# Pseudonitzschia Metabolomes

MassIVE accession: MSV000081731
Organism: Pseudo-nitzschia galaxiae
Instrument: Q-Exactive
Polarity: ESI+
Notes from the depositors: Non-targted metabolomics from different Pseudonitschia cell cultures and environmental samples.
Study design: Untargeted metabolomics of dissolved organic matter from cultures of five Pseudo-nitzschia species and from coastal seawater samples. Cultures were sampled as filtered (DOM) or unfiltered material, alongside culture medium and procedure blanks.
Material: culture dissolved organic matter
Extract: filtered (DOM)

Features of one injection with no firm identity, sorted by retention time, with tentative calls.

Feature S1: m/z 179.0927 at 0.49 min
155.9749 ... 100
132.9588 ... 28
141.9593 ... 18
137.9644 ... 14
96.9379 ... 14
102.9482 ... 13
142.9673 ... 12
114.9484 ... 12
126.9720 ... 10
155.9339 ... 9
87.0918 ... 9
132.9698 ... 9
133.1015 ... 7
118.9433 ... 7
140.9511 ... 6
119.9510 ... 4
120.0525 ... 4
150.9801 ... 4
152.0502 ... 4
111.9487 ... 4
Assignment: Likely inorganic or metal-containing ion. (p = 0.80)

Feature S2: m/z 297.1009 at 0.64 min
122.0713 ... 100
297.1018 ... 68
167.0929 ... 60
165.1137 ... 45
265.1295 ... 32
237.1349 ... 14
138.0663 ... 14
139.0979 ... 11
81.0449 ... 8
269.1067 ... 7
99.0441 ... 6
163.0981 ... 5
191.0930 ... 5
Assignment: By mass alone: 167.0929 C7H11N4O+, 165.1137 C8H13N4+, 163.0981 C8H11N4+, 139.0979 C6H11N4+, 138.0663 C6H8N3O+, 122.0713 C6H8N3+, 99.0441 C5H7O2+, 81.0449 C4H5N2+. Ranked ion formulas (unconfirmed): C12H17N4O3S+ (94% of fragment height).

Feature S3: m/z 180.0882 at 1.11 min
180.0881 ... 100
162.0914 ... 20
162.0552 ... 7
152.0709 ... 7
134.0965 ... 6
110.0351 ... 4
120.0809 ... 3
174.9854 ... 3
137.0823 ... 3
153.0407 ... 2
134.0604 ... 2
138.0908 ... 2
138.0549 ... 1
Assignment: Likely formula C7H9N5O ([M+H]+, ion C7H10N5O+).

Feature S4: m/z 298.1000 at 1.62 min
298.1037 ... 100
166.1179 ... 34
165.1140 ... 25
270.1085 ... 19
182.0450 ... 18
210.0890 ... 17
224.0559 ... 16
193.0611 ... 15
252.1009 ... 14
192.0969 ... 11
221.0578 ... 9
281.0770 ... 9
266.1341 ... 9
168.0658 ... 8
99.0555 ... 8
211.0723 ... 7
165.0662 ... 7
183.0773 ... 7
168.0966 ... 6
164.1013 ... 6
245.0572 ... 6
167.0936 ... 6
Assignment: By mass alone: 168.0658 C8H10NO3+, 99.0555 C4H7N2O+.

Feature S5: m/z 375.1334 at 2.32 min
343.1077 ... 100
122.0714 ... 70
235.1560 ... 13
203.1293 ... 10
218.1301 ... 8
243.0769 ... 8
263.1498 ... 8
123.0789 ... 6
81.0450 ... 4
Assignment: Neutral losses: CH4O to 343.1077. Ranked ion formulas (unconfirmed): C17H20ClN6O2+ (100% of fragment height). The first would be C17H19ClN6O2 as [M+H]+. Assuming C17H20ClN6O2+: peaks explained: 343.1077 C16H16ClN6O+, 263.1498 C13H19N4O2+, 203.1293 C11H15N4+, 122.0714 C6H8N3+, 81.0450 C4H5N2+.

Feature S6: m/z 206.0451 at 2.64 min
206.0452 ... 100 <C10H8NO4+ precursor>
178.0502 ... 95 <C9H8NO3+ loss of CO>
189.0743 ... 9
147.0637 ... 5
132.0445 ... 5 <C8H6NO+ loss of C2H2O3>
188.1069 ... 4
Assignment: [M+H]+ of C10H7NO4, probably xanthurenic acid, O=C(O)c1cc(O)c2cccc(O)c2n1. (p = 0.72).
Structure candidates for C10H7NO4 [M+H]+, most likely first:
xanthurenic acid, O=C(O)c1cc(O)c2cccc(O)c2n1 (0.72)
none of these (0.28)

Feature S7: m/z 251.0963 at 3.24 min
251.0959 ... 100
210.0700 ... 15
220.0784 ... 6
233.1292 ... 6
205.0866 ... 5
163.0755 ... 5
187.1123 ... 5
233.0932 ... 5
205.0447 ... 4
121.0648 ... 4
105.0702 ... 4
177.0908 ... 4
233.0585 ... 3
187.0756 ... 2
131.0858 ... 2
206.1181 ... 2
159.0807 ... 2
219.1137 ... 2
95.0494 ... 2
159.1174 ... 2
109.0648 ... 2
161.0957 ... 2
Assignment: By mass alone: 159.1174 C12H15+, 131.0858 C10H11+, 121.0648 C8H9O+, 109.0648 C7H9O+, 105.0702 C8H9+, 95.0494 C6H7O+.

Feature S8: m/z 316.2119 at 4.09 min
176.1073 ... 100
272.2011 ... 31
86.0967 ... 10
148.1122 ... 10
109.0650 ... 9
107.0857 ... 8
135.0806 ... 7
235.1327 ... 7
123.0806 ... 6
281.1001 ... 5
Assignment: Best ion formula, uncertain: C16H30NO5+. Another ion of the same compound would help confirm this.

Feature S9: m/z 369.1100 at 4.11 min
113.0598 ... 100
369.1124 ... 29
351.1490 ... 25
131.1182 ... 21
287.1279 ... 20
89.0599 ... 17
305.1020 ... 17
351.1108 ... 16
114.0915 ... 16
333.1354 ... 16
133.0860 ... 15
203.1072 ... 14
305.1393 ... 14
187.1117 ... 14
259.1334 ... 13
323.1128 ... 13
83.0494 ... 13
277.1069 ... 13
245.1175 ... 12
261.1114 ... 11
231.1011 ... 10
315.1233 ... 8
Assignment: By mass alone: 133.0860 C6H13O3+, 131.1182 C6H15N2O+, 114.0915 C6H12NO+, 113.0598 C6H9O2+, 89.0599 C4H9O2+, 83.0494 C5H7O+. Possible markers: 89.0599 (polyethylene glycol unit).

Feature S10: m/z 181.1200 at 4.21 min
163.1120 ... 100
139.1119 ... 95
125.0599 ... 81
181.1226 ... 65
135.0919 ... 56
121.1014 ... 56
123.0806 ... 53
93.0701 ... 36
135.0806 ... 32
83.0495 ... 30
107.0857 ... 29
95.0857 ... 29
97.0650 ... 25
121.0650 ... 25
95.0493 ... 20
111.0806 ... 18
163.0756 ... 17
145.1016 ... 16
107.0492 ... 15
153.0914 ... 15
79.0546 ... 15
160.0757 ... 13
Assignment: By mass alone: 139.1119 C9H15O+, 135.0919 C8H11N2+, 135.0806 C9H11O+, 123.0806 C8H11O+, 121.0650 C8H9O+, 111.0806 C7H11O+, 107.0857 C8H11+, 107.0492 C7H7O+.

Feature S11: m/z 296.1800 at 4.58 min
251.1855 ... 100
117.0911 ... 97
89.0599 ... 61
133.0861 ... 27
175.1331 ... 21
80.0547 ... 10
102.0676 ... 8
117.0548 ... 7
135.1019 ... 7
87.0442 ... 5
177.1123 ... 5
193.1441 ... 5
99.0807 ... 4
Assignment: By mass alone: 135.1019 C6H15O3+, 133.0861 C6H13O3+, 117.0911 C6H13O2+, 117.0548 C5H9O3+, 89.0599 C4H9O2+, 87.0442 C4H7O2+. Possible markers: 133.0861 (polyethylene glycol unit), 89.0599 (polyethylene glycol unit).

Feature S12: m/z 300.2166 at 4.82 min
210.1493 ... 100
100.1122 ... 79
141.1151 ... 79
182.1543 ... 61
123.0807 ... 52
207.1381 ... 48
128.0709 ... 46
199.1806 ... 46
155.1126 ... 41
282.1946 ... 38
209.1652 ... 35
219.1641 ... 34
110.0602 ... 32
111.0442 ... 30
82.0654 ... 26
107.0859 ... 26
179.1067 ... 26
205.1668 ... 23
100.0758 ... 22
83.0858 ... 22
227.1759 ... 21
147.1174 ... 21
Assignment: By mass alone: 128.0709 C6H10NO2+, 123.0807 C8H11O+, 111.0442 C6H7O2+, 110.0602 C6H8NO+, 107.0859 C8H11+, 100.1122 C6H14N+, 100.0758 C5H10NO+, 83.0858 C6H11+, 82.0654 C5H8N+. Ranked ion formulas (unconfirmed): C16H30NO4+ (72% of fragment height).

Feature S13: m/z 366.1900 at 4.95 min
302.1750 ... 100 <C18H24NO3+ loss of CH2O2 + H2O>
320.1859 ... 97 <C18H26NO4+ loss of CH2O2>
284.1648 ... 65 <C18H22NO2+ loss of CH6O4>
366.1927 ... 44 <C19H28NO6+ precursor>
239.1435 ... 38 <C17H19O+ loss of C2H9NO5>
285.1487 ... 25 <C18H21O3+ loss of CH7NO3>
348.1820 ... 17 <C19H26NO5+ loss of H2O>
257.1538 ... 12 <C17H21O2+ loss of C2H7NO4>
172.0763 ... 8 <C11H10NO+ loss of C8H18O5>
267.1395 ... 8
266.1544 ... 8 <C18H20NO+ loss of CH8O5>
303.1580 ... 8
348.1468 ... 7
302.1444 ... 6
348.2173 ... 5
173.0601 ... 5 <C11H9O2+ loss of C8H19NO4>
145.0648 ... 4 <C10H9O+>
183.0809 ... 4 <C13H11O+ loss of C6H17NO5>
Assignment: Best ion formula, uncertain: C19H28NO6+. (p = 0.60)

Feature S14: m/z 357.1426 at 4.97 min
357.1432 ... 100 <C17H22N2NaO5+ precursor>
206.0428 ... 26 <C8H9NNaO4+ loss of C9H13NO>
204.0635 ... 24 <C9H11NNaO3+ loss of C8H11NO2>
221.0665 ... 10 <C9H12NNaO4+•>
89.0599 ... 8
220.0586 ... 7 <C9H11NNaO4+ loss of C8H11NO>
103.0756 ... 6 <C5H11O2+>
325.1164 ... 4 <C16H18N2NaO4+ loss of CH4O>
340.2421 ... 4
166.0869 ... 3 <C9H12NO2+ loss of C8H10NNaO3>
104.0787 ... 3
263.1024 ... 2 <C13H15N2O4+ loss of C4H7NaO>
81.0700 ... 1 <C6H9+>
101.0597 ... 1 <C5H9O2+>
148.1052 ... 1
97.0649 ... 1 <C6H9O+>
235.1082 ... 1 <C12H15N2O3+ loss of C5H7NaO2>
117.0912 ... 1 <C6H13O2+>
275.1281 ... 1 <C16H19O4+ loss of CH3N2NaO>
135.0805 ... 1 <C9H11O+>
Assignment: Best ion formula, uncertain: C17H22N2NaO5+. Another ion of the same compound would help confirm this. (p = 0.89)

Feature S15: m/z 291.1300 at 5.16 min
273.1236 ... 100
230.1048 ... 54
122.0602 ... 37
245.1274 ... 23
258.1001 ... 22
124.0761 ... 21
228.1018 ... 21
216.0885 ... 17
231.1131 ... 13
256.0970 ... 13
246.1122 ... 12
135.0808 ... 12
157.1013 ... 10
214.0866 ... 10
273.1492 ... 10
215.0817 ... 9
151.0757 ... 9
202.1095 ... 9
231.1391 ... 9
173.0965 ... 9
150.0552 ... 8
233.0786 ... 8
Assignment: By mass alone: 135.0808 C9H11O+, 124.0761 C7H10NO+, 122.0602 C7H8NO+.

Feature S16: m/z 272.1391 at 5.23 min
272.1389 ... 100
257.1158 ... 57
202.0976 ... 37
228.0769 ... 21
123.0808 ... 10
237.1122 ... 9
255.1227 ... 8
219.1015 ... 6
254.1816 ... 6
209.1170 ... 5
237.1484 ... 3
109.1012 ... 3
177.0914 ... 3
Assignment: Ranked ion formulas (unconfirmed): C15H18N3O2+ (67% of fragment height). The first would be C15H17N3O2 as [M+H]+. Assuming C15H18N3O2+: assigned ions: 228.0769 C12H10N3O2+, 202.0976 C11H12N3O+, 177.0914 C11H13O2+, 123.0808 C8H11O+, 109.1012 C8H13+.

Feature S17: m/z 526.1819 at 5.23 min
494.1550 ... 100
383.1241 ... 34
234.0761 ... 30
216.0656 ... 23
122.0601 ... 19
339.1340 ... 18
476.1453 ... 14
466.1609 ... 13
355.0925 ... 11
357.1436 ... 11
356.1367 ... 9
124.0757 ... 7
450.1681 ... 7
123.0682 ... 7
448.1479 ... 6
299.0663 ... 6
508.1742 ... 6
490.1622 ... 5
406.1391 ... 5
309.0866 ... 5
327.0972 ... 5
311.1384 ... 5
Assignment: Neutral losses: CH4O to 494.1550, C2H4O2 to 466.1609. Ranked ion formulas (unconfirmed): C26H28N3O9+ (100% of fragment height). The first would be C26H27N3O9 as [M+H]+. Assuming C26H28N3O9+: fragments: 508.1742 C26H26N3O8+, 494.1550 C25H24N3O8+, 490.1622 C26H24N3O7+, 476.1453 C25H22N3O7+, 466.1609 C24H24N3O7+, 406.1391 C22H20N3O5+, 383.1241 C20H19N2O6+, 357.1436 C19H21N2O5+, 355.0925 C18H15N2O6+, 339.1340 C19H19N2O4+, 327.0972 C17H15N2O5+, 311.1384 C18H19N2O3+, 309.0866 C17H13N2O4+, 299.0663 C15H11N2O5+, 234.0761 C12H12NO4+, 216.0656 C12H10NO3+, 124.0757 C7H10NO+, 122.0601 C7H8NO+.

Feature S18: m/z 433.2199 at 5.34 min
375.1782 ... 100 <C19H28NaO6+ loss of C3H6O>
433.2204 ... 96 <C22H34NaO7+ precursor>
235.0943 ... 26 <C11H16NaO4+ loss of C11H18O3>
Assignment: Composition C22H34NaO7+; not identified further. (p = 0.99)

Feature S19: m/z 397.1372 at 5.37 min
397.1385 ... 100 <C19H22N2NaO6+ precursor>
114.0914 ... 25 <C6H12NO+>
369.1432 ... 22 <C18H22N2NaO5+ loss of CO>
117.0548 ... 19 <C5H9O3+>
379.1336 ... 17
333.1332 ... 14 <C18H21O6+ loss of CHN2Na>
87.0442 ... 14 <C4H7O2+>
293.0914 ... 14 <C17H13N2O3+ loss of C2H9NaO3>
140.1435 ... 13 <C9H18N+>
97.0648 ... 12 <C6H9O+>
123.0804 ... 8 <C8H11O+>
229.1228 ... 8 <C15H17O2+ loss of C4H5N2NaO4>
287.1630 ... 7
227.1073 ... 7 <C15H15O2+ loss of C4H7N2NaO4>
135.0806 ... 7 <C9H11O+>
305.1375 ... 7
291.1245 ... 6 <C17H18NNaO2+•>
199.1125 ... 6 <C14H15O+ loss of C5H7N2NaO5>
361.1257 ... 6
95.0492 ... 6 <C6H7O+>
107.0856 ... 6 <C8H11+>
81.0700 ... 6 <C6H9+>
Assignment: Likely formula C19H22N2O6 ([M+Na]+, ion C19H22N2NaO6+). Another ion of the same compound would help confirm this. (p = 0.72)

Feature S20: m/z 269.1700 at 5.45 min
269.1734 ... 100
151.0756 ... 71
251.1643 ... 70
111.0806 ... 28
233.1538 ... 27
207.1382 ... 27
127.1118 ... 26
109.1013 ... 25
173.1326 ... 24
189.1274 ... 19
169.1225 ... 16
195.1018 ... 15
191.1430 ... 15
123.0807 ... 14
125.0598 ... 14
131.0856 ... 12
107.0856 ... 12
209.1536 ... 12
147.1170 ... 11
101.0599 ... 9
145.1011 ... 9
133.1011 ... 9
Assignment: By mass alone: 147.1170 C11H15+, 133.1011 C10H13+, 127.1118 C8H15O+, 123.0807 C8H11O+, 111.0806 C7H11O+, 109.1013 C8H13+, 107.0856 C8H11+.

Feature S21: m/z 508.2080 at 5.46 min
297.1227 ... 100 <C17H17N2O3+>
136.0759 ... 53 <C8H10NO+>
164.0707 ... 50 <C9H10NO2+>
227.1183 ... 47 <C14H15N2O+>
279.1131 ... 42 <C17H15N2O2+>
146.0600 ... 41 <C9H8NO+>
458.1709 ... 38 <C26H24N3O5+ loss of CH6O2>
307.1075 ... 27 <C18H15N2O3+>
281.1283 ... 22 <C17H17N2O2+>
253.0975 ... 16 <C15H13N2O2+>
295.1065 ... 15 <C14H17NO6+•>
267.1122 ... 14 <C16H15N2O2+>
269.1285 ... 13 <C16H17N2O2+>
265.0975 ... 12 <C16H13N2O2+>
134.0600 ... 10 <C8H8NO+>
390.1801 ... 10 <C23H24N3O3+ loss of C4H6O4>
416.1611 ... 9 <C24H22N3O4+ loss of C3H8O3>
430.1768 ... 8 <C25H24N3O4+ loss of C2H6O3>
429.1674 ... 8 <C22H25N2O7+ loss of C5H5N>
508.2145 ... 6
315.0978 ... 5 <C16H15N2O5+ loss of C11H15NO2>
188.0708 ... 5 <C11H10NO2+>
Assignment: Likely formula C27H29N3O7 ([M+H]+, ion C27H30N3O7+). (p = 0.83)

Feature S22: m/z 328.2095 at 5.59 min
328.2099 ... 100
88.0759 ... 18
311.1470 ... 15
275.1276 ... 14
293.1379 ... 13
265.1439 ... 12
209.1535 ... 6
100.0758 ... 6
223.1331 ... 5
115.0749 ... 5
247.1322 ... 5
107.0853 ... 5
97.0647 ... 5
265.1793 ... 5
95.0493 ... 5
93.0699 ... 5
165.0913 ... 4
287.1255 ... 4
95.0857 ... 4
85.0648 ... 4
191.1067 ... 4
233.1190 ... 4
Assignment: By mass alone: 107.0853 C8H11+, 100.0758 C5H10NO+, 97.0647 C6H9O+, 95.0857 C7H11+, 95.0493 C6H7O+, 93.0699 C7H9+, 88.0759 C4H10NO+, 85.0648 C5H9O+.
